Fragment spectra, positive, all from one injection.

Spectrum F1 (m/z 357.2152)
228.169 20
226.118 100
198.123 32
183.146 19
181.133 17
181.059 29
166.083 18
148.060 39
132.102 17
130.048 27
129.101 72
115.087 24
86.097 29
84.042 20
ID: Ion formula probably C16H29N4O5+. Retention time: 2.7 min.

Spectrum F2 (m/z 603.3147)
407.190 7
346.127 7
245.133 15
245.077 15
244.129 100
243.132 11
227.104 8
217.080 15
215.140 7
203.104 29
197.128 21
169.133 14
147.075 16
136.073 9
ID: Assigned ions: 346.127 C18H20NO6+, 244.129 C10H18N3O4+, 227.104 C11H11N6+, 203.104 C9H11N6+, 197.128 C10H17N2O2+, 169.133 C9H17N2O+. [M+H]+ of C29H42N6O8; probably CC(C)C(N)C(=O)N1CCCC1C(=O)NC(Cc1ccc(O)cc1)C(=O)N1CCCC1C(=O)NC(CCC(N)=O)C(=O)O or a near isomer. Retention time: 2.5 min.
Chance of each structure for C29H42N6O8 [M+H]+: CC(C)C(N)C(=O)N1CCCC1C(=O)NC(Cc1ccc(O)cc1)C(=O)N1CCCC1C(=O)NC(CCC(N)=O)C(=O)O 0.72; none of these 0.28

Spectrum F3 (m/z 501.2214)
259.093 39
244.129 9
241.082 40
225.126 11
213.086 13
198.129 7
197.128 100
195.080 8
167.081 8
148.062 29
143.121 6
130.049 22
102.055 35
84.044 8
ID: Likely formula C21H32N4O10 ([M+H]+, ion C21H33N4O10+). Likely class: Polypeptides. Retention time: 2.7 min.
Chance of each structure for C21H32N4O10 [M+H]+: CC(C)CC(NC(=O)C1CCC(=O)N1)C(=O)NC(CCC(=O)O)C(=O)NC(CCC(=O)O)C(=O)O (in silico) 0.08; CCC(C)C(NC(=O)C1CCC(=O)N1)C(=O)NC(CCC(=O)O)C(=O)NC(CCC(=O)O)C(=O)O (in silico) 0.07; none of these 0.85

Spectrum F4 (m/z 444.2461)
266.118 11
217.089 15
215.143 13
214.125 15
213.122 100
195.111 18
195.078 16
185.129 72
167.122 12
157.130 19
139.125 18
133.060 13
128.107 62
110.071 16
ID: Small ions: 128.107 C7H14NO+, 110.071 C5H8N3+. Commonly read as 110.071 (histidine immonium), though other structures fit. No formula scored well. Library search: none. Retention time: 2.7 min.

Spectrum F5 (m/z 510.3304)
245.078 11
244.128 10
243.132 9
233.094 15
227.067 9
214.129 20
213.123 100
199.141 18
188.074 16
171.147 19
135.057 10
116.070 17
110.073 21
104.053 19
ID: [M+H]+ of C25H43N5O6; probably CC(C)C(N)C(=O)NC(C(=O)NC(C(=O)N1CCCC1C(=O)N1CCCC1C(=O)O)C(C)C)C(C)C or a near isomer. Likely class: Polypeptides. A better scan would help confirm this. Retention time: 2.8 min.
Chance of each structure for C25H43N5O6 [M+H]+: CC(C)C(N)C(=O)NC(C(=O)NC(C(=O)N1CCCC1C(=O)N1CCCC1C(=O)O)C(C)C)C(C)C 0.72; none of these 0.28

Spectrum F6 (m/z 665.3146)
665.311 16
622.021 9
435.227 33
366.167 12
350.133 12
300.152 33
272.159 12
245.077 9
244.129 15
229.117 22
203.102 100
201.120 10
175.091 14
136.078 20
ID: Likely formula C30H44N6O11 ([M+H]+, ion C30H45N6O11+). Retention time: 2.6 min.

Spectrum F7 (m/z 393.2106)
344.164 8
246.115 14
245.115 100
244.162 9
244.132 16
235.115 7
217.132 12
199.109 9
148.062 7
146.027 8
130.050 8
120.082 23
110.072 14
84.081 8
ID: Fragment formulas: 120.082 C5H11FNO+, 84.081 C5H10N+. Ion formula probably C23H26FN4O+. Much of the strong signal is not assigned to this ion. Retention time: 2.5 min.

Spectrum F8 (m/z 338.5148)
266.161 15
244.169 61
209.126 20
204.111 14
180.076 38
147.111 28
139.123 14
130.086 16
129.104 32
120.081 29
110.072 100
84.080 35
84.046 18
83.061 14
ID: Small ions: 120.081 C8H10N+, 84.080 C5H10N+, 83.061 C4H7N2+. Commonly read as 120.081 (phenylalanine immonium), 84.080 (lysine or pipecolate immonium), though other structures fit. No formula scored well. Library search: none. Retention time: 2.5 min.

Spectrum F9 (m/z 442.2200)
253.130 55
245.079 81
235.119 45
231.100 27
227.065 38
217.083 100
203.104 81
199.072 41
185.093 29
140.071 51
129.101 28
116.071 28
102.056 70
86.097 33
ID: No formula scored well. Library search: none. Retention time: 2.7 min.

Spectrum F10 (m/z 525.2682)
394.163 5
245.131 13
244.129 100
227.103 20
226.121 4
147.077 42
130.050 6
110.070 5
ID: Main product ions: 244.129 C10H18N3O4+, 147.077 C5H11N2O3+. Likely formula C23H36N6O8 ([M+H]+, ion C23H37N6O8+). Likely class: Polypeptides. Retention time: 2.7 min.
Chance of each structure for C23H36N6O8 [M+H]+: CC(C)CC(NC(=O)CNC(=O)C1CCC(=O)N1)C(=O)N1CCCC1C(=O)NC(CCC(N)=O)C(=O)O (in silico) 0.06; CCC(C)C(NC(=O)CNC(=O)C1CCC(=O)N1)C(=O)N1CCCC1C(=O)NC(CCC(N)=O)C(=O)O (in silico) 0.04; none of these 0.90

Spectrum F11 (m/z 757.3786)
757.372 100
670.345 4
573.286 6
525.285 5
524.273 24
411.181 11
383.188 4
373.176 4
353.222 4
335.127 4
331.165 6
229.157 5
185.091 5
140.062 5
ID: Likely formula C32H52N8O13 ([M+H]+, ion C32H53N8O13+). A better scan would help confirm this. Retention time: 2.6 min.

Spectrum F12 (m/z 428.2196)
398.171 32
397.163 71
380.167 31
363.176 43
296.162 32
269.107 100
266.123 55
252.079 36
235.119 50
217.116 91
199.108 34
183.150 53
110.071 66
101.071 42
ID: Small ions: 110.071 C5H8N3+, 101.071 C4H9N2O+. Commonly read as 110.071 (histidine immonium), though other structures fit. No formula scored well. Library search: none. Retention time: 2.6 min.

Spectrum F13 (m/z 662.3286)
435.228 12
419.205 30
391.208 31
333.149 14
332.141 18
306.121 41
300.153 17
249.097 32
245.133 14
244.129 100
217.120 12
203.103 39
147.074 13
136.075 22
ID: Likely formula C29H43N9O9 ([M+H]+, ion C29H44N9O9+). Retention time: 2.6 min.
Chance of each structure for C29H43N9O9 [M+H]+: CCC(C)C(NC(=O)CNC(=O)C(Cc1cnc[nH]1)NC(=O)C1CCC(=O)N1)C(=O)N1CCCC1C(=O)NC(CCC(N)=O)C(=O)O (in silico) 0.13; none of these 0.87

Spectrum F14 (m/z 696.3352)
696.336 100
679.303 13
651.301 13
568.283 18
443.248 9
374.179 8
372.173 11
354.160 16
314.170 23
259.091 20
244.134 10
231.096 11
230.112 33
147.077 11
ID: Likely formula C32H47N7O9 ([M+Na]+, ion C32H47N7NaO9+). This ion alone may not settle the call. Retention time: 2.7 min.

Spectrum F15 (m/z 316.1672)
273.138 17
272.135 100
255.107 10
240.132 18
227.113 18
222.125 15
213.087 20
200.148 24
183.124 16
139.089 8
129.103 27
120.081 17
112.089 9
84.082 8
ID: Small ions: 120.081 C8H10N+. Commonly read as 120.081 (phenylalanine immonium), though other structures fit. No formula scored well. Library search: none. Retention time: 2.8 min.

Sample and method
Instrument: maXis
Sample metadata: treatment: Chenodeoxycholic acid; setting: bioreactor; time: 1 h
Dataset: Bile Acid Bioreactor Samples
Keywords: Bile Acids
